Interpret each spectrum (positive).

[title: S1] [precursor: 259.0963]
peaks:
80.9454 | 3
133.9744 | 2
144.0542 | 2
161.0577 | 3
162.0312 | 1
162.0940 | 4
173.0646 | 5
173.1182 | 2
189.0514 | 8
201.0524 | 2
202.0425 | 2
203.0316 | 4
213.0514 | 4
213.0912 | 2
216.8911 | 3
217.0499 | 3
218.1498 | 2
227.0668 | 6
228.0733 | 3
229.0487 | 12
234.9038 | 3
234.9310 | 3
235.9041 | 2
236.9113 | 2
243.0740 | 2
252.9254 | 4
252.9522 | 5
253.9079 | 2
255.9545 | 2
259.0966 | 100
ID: Mass differences fit C3H6 to 217.0499, CH2O2 to 213.0912. Main product ions: 229.0487 C13H9O4+, 217.0499 C12H9O4+, 213.0912 C14H13O2+. Composition C15H15O4+; not identified further. tR 10.9 min.

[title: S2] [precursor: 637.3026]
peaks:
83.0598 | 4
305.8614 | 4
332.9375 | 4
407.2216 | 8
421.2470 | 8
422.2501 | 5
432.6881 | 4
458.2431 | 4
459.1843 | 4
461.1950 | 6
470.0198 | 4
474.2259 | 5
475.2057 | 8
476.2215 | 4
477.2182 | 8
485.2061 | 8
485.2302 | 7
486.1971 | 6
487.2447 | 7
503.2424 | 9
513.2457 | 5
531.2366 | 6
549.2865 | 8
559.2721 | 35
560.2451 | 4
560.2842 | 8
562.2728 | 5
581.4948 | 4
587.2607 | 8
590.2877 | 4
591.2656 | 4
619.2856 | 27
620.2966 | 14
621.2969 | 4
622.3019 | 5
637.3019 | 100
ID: Mass differences fit C2H5NO2 to 562.2728. Peaks explained: 619.2856 C37H39N4O5+, 587.2607 C36H35N4O4+, 559.2721 C35H35N4O3+, 549.2865 C34H37N4O3+. Ion formula probably C37H41N4O6+. Likely class: Tetrapyrroles and derivatives. tR 10.9 min.

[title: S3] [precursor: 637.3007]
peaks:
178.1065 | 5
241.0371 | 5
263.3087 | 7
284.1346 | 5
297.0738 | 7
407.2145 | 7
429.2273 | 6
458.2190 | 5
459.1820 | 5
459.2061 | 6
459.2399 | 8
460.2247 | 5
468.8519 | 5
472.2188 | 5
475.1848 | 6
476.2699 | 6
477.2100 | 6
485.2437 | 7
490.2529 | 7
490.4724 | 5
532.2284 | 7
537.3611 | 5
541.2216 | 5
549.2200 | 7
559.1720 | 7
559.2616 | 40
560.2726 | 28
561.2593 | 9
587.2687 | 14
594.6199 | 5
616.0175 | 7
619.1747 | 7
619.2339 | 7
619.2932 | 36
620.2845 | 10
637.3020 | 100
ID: Mass differences fit H2O to 619.2932. Ion formula probably C37H41N4O6+. This scan alone may not settle the call. tR 11.0 min.

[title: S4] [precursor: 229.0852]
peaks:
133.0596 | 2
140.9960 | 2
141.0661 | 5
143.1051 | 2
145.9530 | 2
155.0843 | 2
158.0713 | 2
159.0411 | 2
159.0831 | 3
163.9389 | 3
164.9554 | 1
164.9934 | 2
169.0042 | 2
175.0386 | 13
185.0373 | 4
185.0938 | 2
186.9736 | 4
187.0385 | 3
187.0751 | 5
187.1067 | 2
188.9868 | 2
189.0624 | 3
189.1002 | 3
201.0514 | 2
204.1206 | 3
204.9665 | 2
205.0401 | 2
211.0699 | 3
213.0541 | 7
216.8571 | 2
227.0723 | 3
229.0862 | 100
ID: Mass differences fit C2H2O to 187.0751, C3H6 to 187.0385, CO2 to 185.0938, C2H2O3 to 155.0843. Main product ions: 213.0541 C13H9O3+, 187.0751 C12H11O2+, 187.0385 C11H7O3+, 175.0386 C10H7O3+. Likely formula C14H12O3 ([M+H]+, ion C14H13O3+). tR 11.1 min.

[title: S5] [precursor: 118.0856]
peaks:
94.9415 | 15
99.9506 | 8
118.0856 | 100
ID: Composition C5H12NO2+; not identified further. This scan alone may not settle the call. tR 11.1 min.

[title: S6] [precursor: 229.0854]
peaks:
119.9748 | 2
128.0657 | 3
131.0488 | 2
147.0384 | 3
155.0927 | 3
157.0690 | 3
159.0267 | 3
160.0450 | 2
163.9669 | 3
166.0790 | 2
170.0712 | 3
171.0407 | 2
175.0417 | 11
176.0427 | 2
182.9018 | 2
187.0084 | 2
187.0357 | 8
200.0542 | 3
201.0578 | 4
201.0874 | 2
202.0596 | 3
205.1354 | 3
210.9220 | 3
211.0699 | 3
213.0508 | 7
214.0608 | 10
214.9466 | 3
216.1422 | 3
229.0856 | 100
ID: Ion formula probably C14H13O3+. tR 11.1 min.

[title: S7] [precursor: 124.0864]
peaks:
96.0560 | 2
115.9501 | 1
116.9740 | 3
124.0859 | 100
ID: Mass differences fit C2H4 to 96.0560. Ion formula probably C6H10N3+. tR 11.1 min.

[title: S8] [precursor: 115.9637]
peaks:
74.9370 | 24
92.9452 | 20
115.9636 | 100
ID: Likely inorganic or metal-containing ion. This scan alone may not settle the call. tR 11.1 min.

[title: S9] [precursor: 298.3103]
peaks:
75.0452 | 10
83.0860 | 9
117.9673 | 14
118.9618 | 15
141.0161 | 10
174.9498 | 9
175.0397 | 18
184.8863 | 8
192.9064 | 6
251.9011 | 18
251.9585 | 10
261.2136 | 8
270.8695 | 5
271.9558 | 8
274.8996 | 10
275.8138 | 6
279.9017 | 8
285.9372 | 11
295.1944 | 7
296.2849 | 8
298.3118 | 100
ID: Ion formula probably C19H40NO+. Some main peaks are unassigned, so the spectrum may be mixed. tR 11.2 min.

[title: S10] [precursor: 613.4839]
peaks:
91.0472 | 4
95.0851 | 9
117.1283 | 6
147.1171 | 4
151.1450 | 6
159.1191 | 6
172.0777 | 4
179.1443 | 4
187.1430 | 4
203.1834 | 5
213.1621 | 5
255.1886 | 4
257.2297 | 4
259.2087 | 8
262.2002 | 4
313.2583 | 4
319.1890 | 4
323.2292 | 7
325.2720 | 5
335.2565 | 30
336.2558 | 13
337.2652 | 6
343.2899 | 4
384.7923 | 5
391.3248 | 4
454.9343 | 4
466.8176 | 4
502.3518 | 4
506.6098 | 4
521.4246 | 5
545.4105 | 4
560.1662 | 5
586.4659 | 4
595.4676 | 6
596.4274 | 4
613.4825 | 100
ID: Composition C39H65O5+; not identified further. This scan alone may not settle the call. tR 11.2 min.

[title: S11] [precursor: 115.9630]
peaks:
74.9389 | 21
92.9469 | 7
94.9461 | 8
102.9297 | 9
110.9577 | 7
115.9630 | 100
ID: Likely inorganic or metal-containing ion. This scan alone may not settle the call. tR 11.3 min.

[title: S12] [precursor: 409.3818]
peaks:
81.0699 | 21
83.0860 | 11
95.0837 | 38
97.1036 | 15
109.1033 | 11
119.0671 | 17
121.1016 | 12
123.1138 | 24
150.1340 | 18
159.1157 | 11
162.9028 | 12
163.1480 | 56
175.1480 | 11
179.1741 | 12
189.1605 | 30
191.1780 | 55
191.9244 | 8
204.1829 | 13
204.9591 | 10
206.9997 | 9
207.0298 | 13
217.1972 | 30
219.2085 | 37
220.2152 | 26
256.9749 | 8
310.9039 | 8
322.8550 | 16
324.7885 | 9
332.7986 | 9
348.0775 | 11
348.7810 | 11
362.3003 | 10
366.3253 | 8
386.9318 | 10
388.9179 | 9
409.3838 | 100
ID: Ion formula probably C30H49+. tR 11.3 min.

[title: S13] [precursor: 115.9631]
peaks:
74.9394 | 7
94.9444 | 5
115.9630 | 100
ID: Likely inorganic or metal-containing ion. This scan alone may not settle the call. tR 11.3 min.

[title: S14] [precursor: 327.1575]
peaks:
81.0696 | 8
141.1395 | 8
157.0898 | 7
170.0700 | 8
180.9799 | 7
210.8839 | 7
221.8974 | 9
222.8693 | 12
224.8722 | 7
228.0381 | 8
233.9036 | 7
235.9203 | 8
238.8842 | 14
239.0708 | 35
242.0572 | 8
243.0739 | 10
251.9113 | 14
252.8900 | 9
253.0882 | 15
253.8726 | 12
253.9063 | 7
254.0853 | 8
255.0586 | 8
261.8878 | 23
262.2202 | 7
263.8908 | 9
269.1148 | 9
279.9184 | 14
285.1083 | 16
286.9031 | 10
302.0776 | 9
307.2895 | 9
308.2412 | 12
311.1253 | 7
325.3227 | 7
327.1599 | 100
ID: Mass differences fit C3H6 to 285.1083. Composition C20H23O4+; not identified further. This scan alone may not settle the call. tR 11.4 min.

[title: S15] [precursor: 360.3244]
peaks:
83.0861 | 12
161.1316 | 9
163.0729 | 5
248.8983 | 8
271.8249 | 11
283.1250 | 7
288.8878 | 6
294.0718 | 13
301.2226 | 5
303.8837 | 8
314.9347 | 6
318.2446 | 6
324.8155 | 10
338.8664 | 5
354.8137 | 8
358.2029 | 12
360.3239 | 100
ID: Ion formula probably C22H43NNaO+. Another ion of the same compound would help confirm this. tR 11.4 min.

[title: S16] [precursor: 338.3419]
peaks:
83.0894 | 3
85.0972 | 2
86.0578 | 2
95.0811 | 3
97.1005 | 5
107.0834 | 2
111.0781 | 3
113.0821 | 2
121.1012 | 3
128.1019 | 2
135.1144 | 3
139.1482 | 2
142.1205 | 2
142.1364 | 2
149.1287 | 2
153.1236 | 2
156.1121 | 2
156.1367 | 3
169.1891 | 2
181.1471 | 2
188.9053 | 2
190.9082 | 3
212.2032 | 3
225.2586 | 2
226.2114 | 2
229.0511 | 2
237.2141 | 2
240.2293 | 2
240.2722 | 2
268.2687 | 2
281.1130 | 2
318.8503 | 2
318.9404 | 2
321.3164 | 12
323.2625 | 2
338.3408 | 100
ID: Mass differences fit NH3 to 321.3164. Peaks explained: 321.3164 C22H41O+, 156.1367 C9H18NO+, 121.1012 C9H13+, 97.1005 C7H13+. Likely the lipid FA 22:1 amide (C22H43NO, [M+H]+). tR 11.4 min.

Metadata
Species: Citrus sinensis
Mass spectrometer: maXis 4G
Preparation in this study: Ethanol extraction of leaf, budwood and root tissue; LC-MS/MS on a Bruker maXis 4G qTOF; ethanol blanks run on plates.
Extract: ethanol
Strain: Valencia scion
Setting: orchard grove
Genotype: rootstock Swingle
Health: Sick
Disease rating: 5
Material: Budwood
Data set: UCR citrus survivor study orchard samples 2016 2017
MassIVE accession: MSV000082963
